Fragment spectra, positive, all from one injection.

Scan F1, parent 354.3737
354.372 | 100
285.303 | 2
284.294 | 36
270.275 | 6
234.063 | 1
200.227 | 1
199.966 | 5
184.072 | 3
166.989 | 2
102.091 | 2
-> Ion C23H48NO+, likely [M+H]+ of C23H47NO; structure open. A better scan would help confirm this. (p = 0.92). Eluted at 8.7 min.
Peak formulas, by exact mass: 354.372 = C23H48NO+ (precursor) | 284.294 = C18H38NO+ (C5H10 lost) | 102.091 = C5H12NO+
Possible structures for C23H47NO [M+H]+ (probability): amylamine-C18:0, CCCCCCCCCCCCCCCCCC(=O)NCCCCC, p=0.20 | N-(3-methylbutyl)octadecanamide, CCCCCCCCCCCCCCCCCC(=O)NCCC(C)C, p=0.12 | CCCCCCCCCCCCCCCCCC(=O)NCC(C)CC (in silico), p=0.08 | other, p=0.60

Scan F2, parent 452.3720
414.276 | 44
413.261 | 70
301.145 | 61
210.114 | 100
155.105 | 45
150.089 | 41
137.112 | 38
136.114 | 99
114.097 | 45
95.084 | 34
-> Tentative composition C27H50NO4+. Much of the strong signal is not assigned to this ion. Eluted at 8.4 min.

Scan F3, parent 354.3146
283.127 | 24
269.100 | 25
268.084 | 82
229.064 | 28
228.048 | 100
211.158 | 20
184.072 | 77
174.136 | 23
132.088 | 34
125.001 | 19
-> No formula scored well. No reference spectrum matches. Eluted at 8.2 min.

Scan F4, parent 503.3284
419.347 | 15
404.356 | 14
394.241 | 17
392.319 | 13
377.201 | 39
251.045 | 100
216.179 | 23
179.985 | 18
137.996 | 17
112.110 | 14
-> Tentative composition C30H48O4P+. A better scan would help confirm this. Much of the strong signal is not assigned to this ion. Eluted at 8.9 min.

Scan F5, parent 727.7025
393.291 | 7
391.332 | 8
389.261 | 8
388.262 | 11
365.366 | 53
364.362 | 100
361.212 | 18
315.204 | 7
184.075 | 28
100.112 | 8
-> Tentative composition C48H91N2O2+. Another ion of the same compound would help confirm this. Much of the strong signal is not assigned to this ion. Eluted at 8.4 min.

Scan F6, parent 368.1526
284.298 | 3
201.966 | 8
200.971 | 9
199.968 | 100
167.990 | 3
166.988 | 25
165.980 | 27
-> Tentative composition C19H30NS3+. Much of the strong signal is not assigned to this ion. Eluted at 8.7 min.

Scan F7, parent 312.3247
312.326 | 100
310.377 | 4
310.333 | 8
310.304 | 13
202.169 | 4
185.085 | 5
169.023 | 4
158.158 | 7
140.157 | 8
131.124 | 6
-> Composition C20H42NO+; not identified further. A better scan would help confirm this. Eluted at 8.2 min.

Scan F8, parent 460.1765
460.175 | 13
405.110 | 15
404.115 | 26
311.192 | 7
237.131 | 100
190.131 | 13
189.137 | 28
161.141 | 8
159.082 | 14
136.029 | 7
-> Precursor loses C4H8 to 404.115. No formula scored well. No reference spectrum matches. Eluted at 8.2 min.

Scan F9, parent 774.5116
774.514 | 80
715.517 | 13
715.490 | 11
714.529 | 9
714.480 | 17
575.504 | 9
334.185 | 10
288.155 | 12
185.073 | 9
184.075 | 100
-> Tentative composition C44H73NO8P+. A better scan would help confirm this. (p = 0.61). Eluted at 8.8 min.
Peak formulas, by exact mass: 774.514 = C44H73NO8P+ (precursor) | 714.480 = C42H69NO6P+ (C2H4O2 lost) | 575.504 = C37H67O4+ | 288.155 = C10H27NO6P+

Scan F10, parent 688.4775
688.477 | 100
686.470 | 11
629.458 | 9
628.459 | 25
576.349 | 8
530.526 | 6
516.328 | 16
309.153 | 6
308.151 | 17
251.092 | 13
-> Precursor loses C2H4O2 to 628.459. No formula scored well. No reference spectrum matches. Eluted at 8.8 min.

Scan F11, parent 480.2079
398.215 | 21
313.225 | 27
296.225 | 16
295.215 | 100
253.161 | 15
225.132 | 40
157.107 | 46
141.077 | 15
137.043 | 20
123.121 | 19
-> No formula scored well. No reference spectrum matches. Eluted at 8.2 min.

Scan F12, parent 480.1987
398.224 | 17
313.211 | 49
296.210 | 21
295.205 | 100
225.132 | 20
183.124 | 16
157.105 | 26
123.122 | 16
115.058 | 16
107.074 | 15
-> Tentative formulas, best first: C23H34N3O4S2+ 0.08. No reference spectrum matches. Eluted at 8.2 min.

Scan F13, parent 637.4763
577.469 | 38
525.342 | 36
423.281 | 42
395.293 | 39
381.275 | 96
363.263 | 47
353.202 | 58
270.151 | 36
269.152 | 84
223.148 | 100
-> Tentative composition C39H66NaO5+. Another ion of the same compound would help confirm this. Eluted at 8.6 min.

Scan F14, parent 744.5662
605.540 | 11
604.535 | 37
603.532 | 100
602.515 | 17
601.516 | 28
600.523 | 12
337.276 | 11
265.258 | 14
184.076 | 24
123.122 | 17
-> Tentative composition C41H78NO10+. A better scan would help confirm this. (p = 0.63). Eluted at 7.8 min.
Peak formulas, by exact mass: 603.532 = C39H71O4+ | 602.515 = C38H68NO4+ | 601.516 = C39H69O4+ | 600.523 = C35H70NO6+ | 184.076 = C12H10NO+

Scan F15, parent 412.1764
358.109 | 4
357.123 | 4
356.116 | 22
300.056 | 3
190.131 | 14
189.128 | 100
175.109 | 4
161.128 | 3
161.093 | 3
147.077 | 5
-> Likely metal adduct ion. (p = 0.54). Eluted at 8.3 min.

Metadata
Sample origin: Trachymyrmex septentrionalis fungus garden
Mass spectrometer: maXis
Preparation in this study: Fungus gardens extracted with dichloromethane:methanol 2:1; UltiMate 3000 UPLC, Kinetex C18 1.7 um 50x2.1 mm column, maXis Q-TOF, ESI positive.
Run details: latitude and longitude as deposited: 33.08 N, 81.77 W; extract: dichloromethane-methanol 2:1; method: reverse phase C18, ESI positive, maXis Q-TOF; material: fungus garden
Dataset: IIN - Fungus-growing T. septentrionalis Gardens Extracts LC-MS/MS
Keywords: Trachymyrmex septentrionalis, Fungus-growing ants
Accession: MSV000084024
